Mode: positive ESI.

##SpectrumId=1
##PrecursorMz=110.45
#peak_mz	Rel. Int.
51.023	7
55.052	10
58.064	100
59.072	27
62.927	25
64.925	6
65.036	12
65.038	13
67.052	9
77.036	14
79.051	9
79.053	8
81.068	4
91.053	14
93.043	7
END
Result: No confident match or formula. tR 648 s.

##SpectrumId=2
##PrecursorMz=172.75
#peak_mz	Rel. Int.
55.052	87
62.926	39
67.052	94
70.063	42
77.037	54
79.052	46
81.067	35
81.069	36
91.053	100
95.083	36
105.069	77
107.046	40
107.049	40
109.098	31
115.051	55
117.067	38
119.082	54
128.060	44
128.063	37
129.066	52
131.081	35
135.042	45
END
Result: Unassigned. tR 648 s.

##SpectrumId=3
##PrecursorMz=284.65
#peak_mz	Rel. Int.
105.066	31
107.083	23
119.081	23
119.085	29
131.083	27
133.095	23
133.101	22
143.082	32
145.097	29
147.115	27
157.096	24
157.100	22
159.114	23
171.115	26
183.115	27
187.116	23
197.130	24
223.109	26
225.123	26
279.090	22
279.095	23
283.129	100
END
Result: Not annotated. tR 648 s.

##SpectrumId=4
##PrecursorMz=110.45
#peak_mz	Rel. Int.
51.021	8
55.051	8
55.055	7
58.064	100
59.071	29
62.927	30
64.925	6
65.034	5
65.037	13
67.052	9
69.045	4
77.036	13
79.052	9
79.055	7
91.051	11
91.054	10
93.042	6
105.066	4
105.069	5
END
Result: No confident match or formula. tR 649 s.

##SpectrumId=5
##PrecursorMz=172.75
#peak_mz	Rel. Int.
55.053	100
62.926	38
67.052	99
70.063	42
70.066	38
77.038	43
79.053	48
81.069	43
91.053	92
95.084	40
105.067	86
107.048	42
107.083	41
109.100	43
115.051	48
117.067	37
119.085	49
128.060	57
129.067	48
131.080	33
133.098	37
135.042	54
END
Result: Not annotated. tR 649 s.

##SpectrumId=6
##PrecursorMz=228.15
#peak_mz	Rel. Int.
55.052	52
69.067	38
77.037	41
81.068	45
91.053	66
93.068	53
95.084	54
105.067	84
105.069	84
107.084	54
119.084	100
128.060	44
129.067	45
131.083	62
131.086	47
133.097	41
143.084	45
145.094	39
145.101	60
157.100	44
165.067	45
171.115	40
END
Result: Not annotated. tR 649 s.

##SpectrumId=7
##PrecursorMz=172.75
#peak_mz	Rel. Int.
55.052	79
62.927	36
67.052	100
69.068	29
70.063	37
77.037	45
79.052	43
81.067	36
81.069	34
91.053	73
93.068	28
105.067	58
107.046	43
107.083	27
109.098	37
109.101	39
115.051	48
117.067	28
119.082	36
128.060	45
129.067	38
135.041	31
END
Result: No confident match or formula. tR 650 s.

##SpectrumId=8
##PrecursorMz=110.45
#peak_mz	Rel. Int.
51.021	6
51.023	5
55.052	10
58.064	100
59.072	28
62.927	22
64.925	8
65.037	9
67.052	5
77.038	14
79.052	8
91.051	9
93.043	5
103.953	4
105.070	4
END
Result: Unknown. tR 650 s.

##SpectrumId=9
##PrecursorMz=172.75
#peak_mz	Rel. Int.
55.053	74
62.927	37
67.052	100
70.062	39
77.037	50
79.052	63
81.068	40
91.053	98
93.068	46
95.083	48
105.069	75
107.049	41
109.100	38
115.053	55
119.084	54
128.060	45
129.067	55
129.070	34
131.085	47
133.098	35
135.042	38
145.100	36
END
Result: Unassigned. tR 650 s.

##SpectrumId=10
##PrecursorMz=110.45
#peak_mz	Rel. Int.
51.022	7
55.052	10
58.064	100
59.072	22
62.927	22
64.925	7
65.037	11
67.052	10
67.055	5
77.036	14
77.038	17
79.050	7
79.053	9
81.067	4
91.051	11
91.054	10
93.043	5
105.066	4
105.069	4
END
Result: Unknown. tR 651 s.

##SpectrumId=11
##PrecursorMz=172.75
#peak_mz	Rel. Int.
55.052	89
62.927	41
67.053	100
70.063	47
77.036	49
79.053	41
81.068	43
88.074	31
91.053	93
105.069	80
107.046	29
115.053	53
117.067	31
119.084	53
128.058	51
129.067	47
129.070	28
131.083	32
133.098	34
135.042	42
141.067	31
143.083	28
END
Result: Unknown. tR 651 s.

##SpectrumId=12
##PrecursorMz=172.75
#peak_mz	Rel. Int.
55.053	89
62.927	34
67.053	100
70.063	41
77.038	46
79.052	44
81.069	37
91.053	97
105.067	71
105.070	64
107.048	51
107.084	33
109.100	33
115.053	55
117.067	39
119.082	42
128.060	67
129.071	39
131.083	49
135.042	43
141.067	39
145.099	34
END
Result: No annotation. tR 652 s.

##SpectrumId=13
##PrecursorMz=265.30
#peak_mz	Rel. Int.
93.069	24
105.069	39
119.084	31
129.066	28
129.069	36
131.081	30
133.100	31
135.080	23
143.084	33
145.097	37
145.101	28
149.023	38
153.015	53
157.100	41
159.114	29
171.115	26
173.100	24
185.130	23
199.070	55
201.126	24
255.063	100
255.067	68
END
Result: No confident match or formula. tR 652 s.

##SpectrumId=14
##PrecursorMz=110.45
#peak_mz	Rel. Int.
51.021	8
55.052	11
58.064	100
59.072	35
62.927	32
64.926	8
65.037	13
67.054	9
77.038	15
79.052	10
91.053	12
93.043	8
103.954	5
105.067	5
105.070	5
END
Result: Unknown. tR 652 s.

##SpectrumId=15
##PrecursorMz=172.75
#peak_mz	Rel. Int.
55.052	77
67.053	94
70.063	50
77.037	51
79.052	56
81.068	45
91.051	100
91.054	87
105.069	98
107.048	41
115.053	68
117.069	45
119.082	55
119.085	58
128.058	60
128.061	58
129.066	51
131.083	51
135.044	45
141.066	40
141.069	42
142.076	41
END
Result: Unassigned. tR 652 s.

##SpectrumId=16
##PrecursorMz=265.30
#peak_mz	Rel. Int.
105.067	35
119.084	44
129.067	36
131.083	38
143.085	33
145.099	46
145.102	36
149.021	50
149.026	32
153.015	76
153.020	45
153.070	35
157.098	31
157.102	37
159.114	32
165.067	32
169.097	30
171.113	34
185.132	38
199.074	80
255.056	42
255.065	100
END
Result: Not annotated. tR 652 s.

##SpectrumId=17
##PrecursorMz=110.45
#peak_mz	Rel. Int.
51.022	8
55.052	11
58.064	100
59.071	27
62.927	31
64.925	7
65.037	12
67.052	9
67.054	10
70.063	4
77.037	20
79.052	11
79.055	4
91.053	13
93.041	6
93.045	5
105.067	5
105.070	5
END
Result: Not annotated. tR 653 s.

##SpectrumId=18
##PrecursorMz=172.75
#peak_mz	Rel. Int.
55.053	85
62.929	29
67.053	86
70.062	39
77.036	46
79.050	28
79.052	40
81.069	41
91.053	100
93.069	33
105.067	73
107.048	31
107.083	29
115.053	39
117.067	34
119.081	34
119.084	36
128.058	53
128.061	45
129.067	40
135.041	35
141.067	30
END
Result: Unassigned. tR 653 s.

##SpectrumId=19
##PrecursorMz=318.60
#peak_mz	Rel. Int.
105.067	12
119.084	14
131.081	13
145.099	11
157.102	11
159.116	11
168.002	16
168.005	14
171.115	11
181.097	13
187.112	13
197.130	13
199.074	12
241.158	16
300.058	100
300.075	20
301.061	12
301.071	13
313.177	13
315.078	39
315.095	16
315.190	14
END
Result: No annotation. tR 653 s.

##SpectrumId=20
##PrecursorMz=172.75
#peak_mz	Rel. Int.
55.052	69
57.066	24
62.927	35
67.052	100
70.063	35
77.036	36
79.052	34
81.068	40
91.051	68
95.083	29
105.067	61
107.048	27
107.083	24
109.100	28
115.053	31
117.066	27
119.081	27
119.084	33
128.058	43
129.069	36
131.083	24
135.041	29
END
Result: Not annotated. tR 654 s.

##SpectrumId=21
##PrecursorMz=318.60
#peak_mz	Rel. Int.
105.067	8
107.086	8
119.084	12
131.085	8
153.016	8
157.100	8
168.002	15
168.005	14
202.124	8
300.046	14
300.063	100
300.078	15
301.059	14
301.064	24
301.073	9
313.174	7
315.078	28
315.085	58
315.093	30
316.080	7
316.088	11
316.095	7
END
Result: Fragments with one fitting formula: 107.086 C8H11+. tR 654 s.

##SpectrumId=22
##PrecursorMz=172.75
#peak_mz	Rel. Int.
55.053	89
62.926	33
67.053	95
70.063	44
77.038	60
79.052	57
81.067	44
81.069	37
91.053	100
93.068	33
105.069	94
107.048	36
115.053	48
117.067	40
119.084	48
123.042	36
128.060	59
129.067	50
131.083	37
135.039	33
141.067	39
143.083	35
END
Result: Not annotated. tR 654 s.

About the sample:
Study organism: Water
Method: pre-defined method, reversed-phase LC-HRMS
Material: river water passive sampler extract
